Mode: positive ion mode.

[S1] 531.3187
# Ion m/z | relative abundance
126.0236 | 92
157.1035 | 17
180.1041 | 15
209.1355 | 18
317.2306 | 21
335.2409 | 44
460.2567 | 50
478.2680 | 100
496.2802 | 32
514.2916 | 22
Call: Neutral losses: NH3 to 514.2916, H2O + NH3 to 496.2802. RT = 5.4 min

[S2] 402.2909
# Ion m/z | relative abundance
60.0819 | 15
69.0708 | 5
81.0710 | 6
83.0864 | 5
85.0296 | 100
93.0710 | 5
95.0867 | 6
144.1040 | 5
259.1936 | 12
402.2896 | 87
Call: Fragments with one fitting formula: 95.0867 C7H11+, 93.0710 C7H9+, 85.0296 C4H5O2+, 81.0710 C6H9+, 69.0708 C5H9+, 60.0819 C3H10N+. RT = 5.4 min

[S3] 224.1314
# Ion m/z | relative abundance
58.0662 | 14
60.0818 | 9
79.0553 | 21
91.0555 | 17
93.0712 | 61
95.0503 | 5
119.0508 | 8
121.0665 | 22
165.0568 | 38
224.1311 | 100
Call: Neutral losses: C3H9N to 165.0568. Fragments with one fitting formula: 60.0818 C3H10N+, 58.0662 C3H8N+. RT = 5.4 min

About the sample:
Organism: Mus musculus
Mass spectrometer: Q Exactive
Data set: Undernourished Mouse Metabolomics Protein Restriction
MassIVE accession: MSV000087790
